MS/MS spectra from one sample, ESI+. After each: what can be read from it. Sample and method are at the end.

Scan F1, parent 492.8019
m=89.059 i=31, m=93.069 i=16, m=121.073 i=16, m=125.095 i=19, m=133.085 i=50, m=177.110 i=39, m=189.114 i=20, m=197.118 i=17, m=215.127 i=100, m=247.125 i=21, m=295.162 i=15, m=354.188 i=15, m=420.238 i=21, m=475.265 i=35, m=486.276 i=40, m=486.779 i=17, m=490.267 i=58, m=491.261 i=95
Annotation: Low-mass fragments fit 93.069 C7H9+, 89.059 C4H9O2+. Possible markers: 89.059 (polyethylene glycol unit). Eluted at 232 s.

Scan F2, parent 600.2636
m=159.081 i=4, m=187.074 i=10, m=190.096 i=3, m=204.077 i=6, m=219.102 i=3, m=221.115 i=3, m=233.108 i=3, m=249.112 i=100 C14H17O4+, m=250.115 i=20, m=251.127 i=4 C14H19O4+, m=252.131 i=3, m=267.121 i=38, m=267.158 i=3, m=268.124 i=4, m=353.163 i=4, m=355.211 i=3, m=597.310 i=5, m=598.307 i=3
Annotation: [M+NH4]+ of C28H38O13; probably Lyoniresinol 9'-glucoside, COc1cc(C2c3c(cc(OC)c(O)c3OC)CC(CO)C2COC2OC(CO)C(O)C(O)C2O)cc(OC)c1O or a near isomer. A better scan would help confirm this. (p = 0.84). Eluted at 153 s.
Structure candidates for C28H38O13 [M+NH4]+, most likely first: Lyoniresinol 9'-glucoside, COc1cc(C2c3c(cc(OC)c(O)c3OC)CC(CO)C2COC2OC(CO)C(O)C(O)C2O)cc(OC)c1O: 0.38; Lyoniresinol 9-glucoside, COc1cc(C2c3c(cc(OC)c(O)c3OC)CC(COC3OC(CO)C(O)C(O)C3O)C2CO)cc(OC)c1O: 0.22; COc1cc(C2c3c(cc(OC)c(OC)c3O)CC(COC3OC(CO)C(O)C(O)C3O)C2CO)cc(O)c1OC: 0.08; COc1cc(C2c3c(cc(OC)c(OC)c3O)CC(CO)C2COC2OC(CO)C(O)C(O)C2O)cc(OC)c1O: 0.07; other: 0.25

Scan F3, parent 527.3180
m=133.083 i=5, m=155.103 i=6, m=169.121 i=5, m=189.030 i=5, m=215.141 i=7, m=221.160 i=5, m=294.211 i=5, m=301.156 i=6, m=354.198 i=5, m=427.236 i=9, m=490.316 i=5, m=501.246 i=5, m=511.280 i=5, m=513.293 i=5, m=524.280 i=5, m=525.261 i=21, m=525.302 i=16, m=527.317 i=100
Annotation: Unknown. Eluted at 266 s.

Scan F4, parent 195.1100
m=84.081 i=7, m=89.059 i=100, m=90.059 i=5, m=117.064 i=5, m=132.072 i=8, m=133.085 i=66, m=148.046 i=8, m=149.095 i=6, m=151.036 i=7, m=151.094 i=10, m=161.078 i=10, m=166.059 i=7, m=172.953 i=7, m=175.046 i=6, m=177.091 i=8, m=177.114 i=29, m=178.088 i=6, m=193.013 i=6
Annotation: Low-mass fragments fit 89.059 C4H9O2+, 84.081 C5H10N+. Possible markers: 89.059 (polyethylene glycol unit). Eluted at 34 s.

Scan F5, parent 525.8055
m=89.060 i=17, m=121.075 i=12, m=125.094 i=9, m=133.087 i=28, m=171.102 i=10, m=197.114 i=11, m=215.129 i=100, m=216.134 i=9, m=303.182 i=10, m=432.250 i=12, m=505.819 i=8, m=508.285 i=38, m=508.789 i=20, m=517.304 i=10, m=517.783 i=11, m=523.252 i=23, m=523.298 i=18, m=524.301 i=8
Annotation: Low-mass fragments fit 121.075 C7H9N2+, 89.060 C4H9O2+. Possible markers: 89.060 (polyethylene glycol unit). Eluted at 234 s.

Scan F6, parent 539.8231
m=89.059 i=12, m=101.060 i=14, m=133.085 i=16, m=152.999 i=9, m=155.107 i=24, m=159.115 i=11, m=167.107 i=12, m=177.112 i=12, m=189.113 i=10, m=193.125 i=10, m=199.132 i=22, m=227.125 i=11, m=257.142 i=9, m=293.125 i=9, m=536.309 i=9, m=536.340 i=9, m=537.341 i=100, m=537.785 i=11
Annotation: Low-mass fragments fit 155.107 C9H15O2+, 89.059 C4H9O2+. Eluted at 247 s.

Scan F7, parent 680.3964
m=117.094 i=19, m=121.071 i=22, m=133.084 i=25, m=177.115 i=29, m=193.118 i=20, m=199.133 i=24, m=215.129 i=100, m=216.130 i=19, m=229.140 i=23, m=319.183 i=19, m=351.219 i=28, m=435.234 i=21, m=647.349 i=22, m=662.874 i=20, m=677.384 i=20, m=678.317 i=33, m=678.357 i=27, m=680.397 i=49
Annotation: Not annotated. Eluted at 244 s.

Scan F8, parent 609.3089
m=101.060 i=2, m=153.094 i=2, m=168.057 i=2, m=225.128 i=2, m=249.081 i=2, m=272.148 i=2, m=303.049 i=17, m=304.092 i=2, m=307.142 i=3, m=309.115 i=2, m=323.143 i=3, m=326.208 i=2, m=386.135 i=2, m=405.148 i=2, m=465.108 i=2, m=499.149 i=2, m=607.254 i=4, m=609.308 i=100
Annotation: Low-mass fragments fit 101.060 C5H9O2+. Eluted at 161 s.
